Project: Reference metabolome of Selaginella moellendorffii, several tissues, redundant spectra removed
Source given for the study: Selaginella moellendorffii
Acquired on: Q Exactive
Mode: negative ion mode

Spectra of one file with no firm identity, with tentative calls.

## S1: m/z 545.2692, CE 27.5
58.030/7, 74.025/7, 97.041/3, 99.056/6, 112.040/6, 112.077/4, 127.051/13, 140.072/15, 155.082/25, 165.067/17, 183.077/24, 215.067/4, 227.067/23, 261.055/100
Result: By mass alone: 140.072 C7H10NO2-, 127.051 C5H7N2O2-, 112.040 C5H6NO2-, 99.056 C4H7N2O-, 74.025 C2H4NO2-, 58.030 C2H4NO-. No confident formula. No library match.

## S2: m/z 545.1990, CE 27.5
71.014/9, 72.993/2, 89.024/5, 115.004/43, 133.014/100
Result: By mass alone: 115.004 C4H3O4-, 71.014 C3H3O2-. No confident formula. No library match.

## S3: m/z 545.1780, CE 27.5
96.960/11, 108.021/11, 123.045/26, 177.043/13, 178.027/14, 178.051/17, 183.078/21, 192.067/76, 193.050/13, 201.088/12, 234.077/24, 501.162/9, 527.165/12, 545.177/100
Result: By mass alone: 123.045 C7H7O2-. No confident formula. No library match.

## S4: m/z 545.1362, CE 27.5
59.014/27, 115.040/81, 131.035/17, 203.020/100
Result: Ranked ion formulas (unconfirmed): C19H29O18- (score 0.75, explains 77%); C30H26O8P- (score 0.14, explains 80%). If C19H29O18-: fragment formulas: 203.020 C7H7O7-, 131.035 C5H7O4-, 115.040 C5H7O3-, 59.014 C2H3O2-. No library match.

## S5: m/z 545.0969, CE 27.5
78.959/3, 96.960/100 (HO4S-)
Result: Ion formula probably C22H25O14S-.

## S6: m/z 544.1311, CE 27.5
175.027/8, 176.035/100 (C9H6NO3-), 190.014/3, 202.072/4 (C8H12NO5-), 220.025/2, 500.138/3, 544.130/32 (C22H26NO15- (precursor))
Result: Ion formula probably C22H26NO15-.

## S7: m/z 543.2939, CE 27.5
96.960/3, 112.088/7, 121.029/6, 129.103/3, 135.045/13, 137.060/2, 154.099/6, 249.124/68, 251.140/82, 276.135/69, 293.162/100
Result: By mass alone: 154.099 C7H12N3O-, 112.088 C5H10N3-. Ranked ion formulas (unconfirmed): C27H39N6O6- (score 0.21, explains 89%). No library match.

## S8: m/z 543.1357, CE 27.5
87.009/100 (C3H3O3-), 93.034/2, 96.960/2, 111.045/11 (C6H7O2-), 208.109/5, 243.051/17 (C10H11O7-), 252.098/9
Result: Ion formula probably C23H27O15-.

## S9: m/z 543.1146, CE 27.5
59.014/8 (C2H3O2-), 71.014/4, 85.029/9 (C4H5O2-), 87.008/3, 89.024/3, 93.034/3, 111.009/8 (C5H3O3-), 175.040/9 (C10H7O3-), 201.019/8, 251.072/9 (C16H11O3-), 253.050/4, 295.061/100 (C17H11O5-)
Result: Ion C26H23O13-, likely [M-H]- of C26H24O13; structure open.

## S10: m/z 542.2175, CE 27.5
74.025/22 (C2H4NO2-), 99.056/18 (C4H7N2O-), 128.035/60 (C5H6NO3-), 143.046/100 (C5H7N2O3-), 153.066/5 (C7H9N2O2-), 160.007/33 (C5H6NO3S-), 179.046/22 (C8H7N2O3-), 210.088/15 (C9H12N3O3-), 247.144/17, 272.089/7 (C10H14N3O6-), 306.076/83 (C10H16N3O6S-), 342.146/9 (C18H20N3O4-), 358.213/5 (C20H28N3O3-), 542.217/57 (C24H36N3O9S- (precursor))
Result: Ion formula probably C24H36N3O9S-. Class: Carboxylic acids and derivatives.

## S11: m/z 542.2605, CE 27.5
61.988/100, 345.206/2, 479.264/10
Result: Ion formula probably C26H40NO11-.

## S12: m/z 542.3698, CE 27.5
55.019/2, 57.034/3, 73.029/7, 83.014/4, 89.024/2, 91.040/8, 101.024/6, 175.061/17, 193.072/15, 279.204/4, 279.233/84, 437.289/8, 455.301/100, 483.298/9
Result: Ranked ion formulas (unconfirmed): C29H52NO8- (score 0.86, explains 78%). If C29H52NO8-: fragments: 483.298 C26H43O8-, 455.301 C25H43O7-, 279.233 C18H31O2-, 193.072 C7H13O6-, 175.061 C7H11O5-, 101.024 C4H5O3-, 91.040 C3H7O3-, 83.014 C4H3O2-, 73.029 C3H5O2-. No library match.

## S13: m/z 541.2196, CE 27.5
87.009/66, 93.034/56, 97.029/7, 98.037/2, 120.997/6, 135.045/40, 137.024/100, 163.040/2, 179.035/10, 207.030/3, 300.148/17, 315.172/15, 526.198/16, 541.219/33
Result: Ranked ion formulas (unconfirmed): C28H33N2O9- (score 0.64, explains 94%). The first would be C28H34N2O9 as [M-H]-. If C28H33N2O9-: fragment formulas: 315.172 C18H23N2O3-, 179.035 C9H7O4-, 137.024 C7H5O3-, 135.045 C8H7O2-, 97.029 C5H5O2-, 93.034 C6H5O-, 87.009 C3H3O3-. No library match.

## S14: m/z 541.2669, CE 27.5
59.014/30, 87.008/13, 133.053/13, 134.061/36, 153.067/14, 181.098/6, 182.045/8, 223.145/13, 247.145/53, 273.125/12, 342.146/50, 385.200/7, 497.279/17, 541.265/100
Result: By mass alone: 153.067 C7H9N2O2-, 87.008 C3H3O3-, 59.014 C2H3O2-. Ranked ion formulas (unconfirmed): C28H37N4O7- (score 0.20, explains 97%). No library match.

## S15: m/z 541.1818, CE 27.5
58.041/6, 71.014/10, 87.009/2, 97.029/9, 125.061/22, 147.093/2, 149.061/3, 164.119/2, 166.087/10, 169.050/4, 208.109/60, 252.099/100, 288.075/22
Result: By mass alone: 125.061 C7H9O2-, 97.029 C5H5O2-, 71.014 C3H3O2-. No confident formula. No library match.

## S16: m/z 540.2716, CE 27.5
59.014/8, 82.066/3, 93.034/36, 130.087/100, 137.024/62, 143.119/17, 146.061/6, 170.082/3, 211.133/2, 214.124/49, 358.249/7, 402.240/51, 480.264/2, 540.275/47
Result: By mass alone: 130.087 C6H12NO2-, 93.034 C6H5O-, 59.014 C2H3O2-. Ranked ion formulas (unconfirmed): C29H38N3O7- (score 0.30, explains 78%). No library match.

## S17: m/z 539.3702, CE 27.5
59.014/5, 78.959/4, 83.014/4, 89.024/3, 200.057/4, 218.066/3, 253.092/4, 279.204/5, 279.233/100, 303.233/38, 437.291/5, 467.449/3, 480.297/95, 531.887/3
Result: Neutral losses: C3H9N to 480.297. Ranked ion formulas (unconfirmed): C29H51N2O7- (score 0.77, explains 72%). If C29H51N2O7-: assigned ions: 480.297 C26H42NO7-, 437.291 C25H41O6-, 303.233 C20H31O2-, 279.233 C18H31O2-, 200.057 C8H10NO5-, 83.014 C4H3O2-, 59.014 C2H3O2-. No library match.

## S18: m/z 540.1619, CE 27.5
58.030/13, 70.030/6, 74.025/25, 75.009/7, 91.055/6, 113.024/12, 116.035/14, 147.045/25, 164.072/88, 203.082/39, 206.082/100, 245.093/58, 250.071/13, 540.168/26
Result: By mass alone: 116.035 C4H6NO3-, 91.055 C7H7-, 75.009 C2H3O3-, 74.025 C2H4NO2-, 70.030 C3H4NO-, 58.030 C2H4NO-. No confident formula. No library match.

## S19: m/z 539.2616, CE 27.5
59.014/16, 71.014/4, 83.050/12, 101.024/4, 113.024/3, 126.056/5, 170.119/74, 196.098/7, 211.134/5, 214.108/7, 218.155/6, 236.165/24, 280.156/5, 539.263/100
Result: Ranked ion formulas (unconfirmed): C26H39N2O10- (score 0.58, explains 89%). The first would be C26H40N2O10 as [M-H]-. If C26H39N2O10-: assigned ions: 280.156 C15H22NO4-, 236.165 C14H22NO2-, 218.155 C14H20NO-, 214.108 C10H16NO4-, 211.134 C12H19O3-, 196.098 C10H14NO3-, 170.119 C9H16NO2-, 126.056 C6H8NO2-, 113.024 C5H5O3-, 101.024 C4H5O3-, 83.050 C5H7O-, 71.014 C3H3O2-, 59.014 C2H3O2-. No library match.

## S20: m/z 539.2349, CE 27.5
59.014/4 (C2H3O2-), 71.014/5 (C3H3O2-), 85.030/3, 85.066/3, 89.024/4 (C3H5O3-), 101.024/4 (C4H5O3-), 129.056/100 (C6H9O3-)
Result: Ion formula probably C23H39O14-.

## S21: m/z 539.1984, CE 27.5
57.034/6 (C3H5O-), 59.014/7 (C2H3O2-), 87.009/10 (C3H3O3-), 89.024/6 (C3H5O3-), 101.024/5 (C4H5O3-), 125.097/11 (C8H13O-), 153.092/10 (C9H13O2-), 169.087/5 (C9H13O3-), 171.103/40 (C9H15O3-), 197.082/8 (C10H13O4-), 215.093/51 (C10H15O5-), 257.103/19 (C12H17O6-), 329.138/2, 539.198/100 (C22H35O15- (precursor))
Result: Ion formula probably C22H35O15-.

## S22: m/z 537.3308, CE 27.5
78.959/6 (O3P-), 86.922/3, 102.981/3, 168.043/3, 185.967/3, 255.233/100 (C16H31O2-), 340.693/3, 454.099/3, 480.308/68, 537.331/14 (C25H50N2O8P- (precursor))
Result: Ion C25H50N2O8P-, likely [M-H]- of C25H51N2O8P; structure open.
Ranked candidates for C25H51N2O8P [M-H]-: CCCCCCCCCCCCCCCC(=O)OCC(COP(=O)(O)OCCN(C)C)OC(=O)NC (in silico) 0.15; other 0.85

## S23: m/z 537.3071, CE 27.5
134.037/49 (C8H6O2-•), 149.061/31 (C9H9O2-), 175.039/3, 178.027/49 (C9H6O4-•), 193.051/100 (C10H9O4-), 537.307/52 (C29H45O9- (precursor))
Result: Ion formula probably C29H45O9-.

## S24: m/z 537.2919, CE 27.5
59.014/100 (C2H3O2-), 71.014/29 (C3H3O2-), 73.029/14 (C3H5O2-), 85.029/17 (C4H5O2-), 89.024/13 (C3H5O3-), 101.024/25 (C4H5O3-), 113.024/22 (C5H5O3-), 315.197/22, 333.207/12, 433.281/49 (C22H41O8-), 451.291/13 (C22H43O9- loss of C3H2O3), 477.243/11, 493.301/24, 495.260/10
Result: Ion C25H45O12-, likely [M-H]- of C25H46O12; structure open.

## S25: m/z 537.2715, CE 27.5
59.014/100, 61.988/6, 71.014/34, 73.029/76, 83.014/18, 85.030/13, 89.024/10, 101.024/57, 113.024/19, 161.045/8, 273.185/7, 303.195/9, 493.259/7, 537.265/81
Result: By mass alone: 113.024 C5H5O3-, 101.024 C4H5O3-, 85.030 C4H5O2-, 83.014 C4H3O2-, 73.029 C3H5O2-, 71.014 C3H3O2-, 59.014 C2H3O2-. Ranked ion formulas (unconfirmed): C29H37N4O6- (score 0.09, explains 88%). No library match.

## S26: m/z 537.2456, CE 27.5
59.014/30 (C2H3O2-), 97.029/14 (C5H5O2-), 98.037/8, 167.035/4 (C8H7O4-), 201.103/5 (C12H13N2O-), 203.118/5 (C12H15N2O-), 217.135/14 (C13H17N2O-), 256.158/6, 271.182/9 (C17H23N2O-), 300.148/61 (C17H20N2O3-•), 301.157/8 (C17H21N2O3-), 315.172/100 (C18H23N2O3-), 357.183/6 (C20H25N2O4-), 477.225/13 (C24H33N2O8- loss of C2H4O2)
Result: Ion formula probably C26H37N2O10-.

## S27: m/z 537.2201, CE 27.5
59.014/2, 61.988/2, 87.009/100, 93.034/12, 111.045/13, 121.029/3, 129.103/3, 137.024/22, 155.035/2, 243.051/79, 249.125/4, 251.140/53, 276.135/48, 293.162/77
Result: By mass alone: 111.045 C6H7O2-, 93.034 C6H5O-, 87.009 C3H3O3-. Ranked ion formulas (unconfirmed): C24H33N4O10- (score 0.22, explains 98%). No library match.

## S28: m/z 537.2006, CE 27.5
59.014/61 (C2H3O2-), 71.014/42 (C3H3O2-), 89.024/42 (C3H5O3-), 96.960/100, 101.024/33 (C4H5O3-), 113.024/25 (C5H5O3-), 119.035/18 (C4H7O4-), 136.017/22 (C7H4O3-•), 150.032/35 (C8H6O3-•), 151.040/42 (C8H7O3-), 165.055/58 (C9H9O3-), 312.100/22 (C18H16O5-•), 327.125/52 (C19H19O5-), 537.199/84 (C26H33O12- (precursor))
Result: Ion C26H33O12-, likely [M-H]- of C26H34O12; structure open.

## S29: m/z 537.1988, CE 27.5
136.016/8, 151.040/19 (C8H7O3-), 190.064/5, 191.071/10 (C11H11O3-), 267.066/11 (C16H11O4-), 279.065/5, 282.090/52 (C17H14O4-•), 294.090/7, 297.113/100 (C18H17O4-), 312.099/16, 327.124/37 (C19H19O5-), 345.134/22 (C19H21O6-), 357.134/5 (C20H21O6-), 375.145/69 (C20H23O7-)
Result: Tentatively COc1cc(C2OCC(C(O)c3ccc(OC4OC(CO)C(O)C(O)C4O)c(OC)c3)C2CO)ccc1O or a related isomer (C26H34O12, [M-H]-).
Ranked candidates for C26H34O12 [M-H]-: COc1cc(C(O)C2COC(c3ccc(OC4OC(CO)C(O)C(O)C4O)c(OC)c3)C2CO)ccc1O 0.30; COc1cc(C2OCC(C(O)c3ccc(OC4OC(CO)C(O)C(O)C4O)c(OC)c3)C2CO)ccc1O 0.15; olivil 4-O-glucopyranoside, COc1cc(CC2(O)COC(c3ccc(OC4OC(CO)C(O)C(O)C4O)c(OC)c3)C2CO)ccc1O 0.03; other 0.52
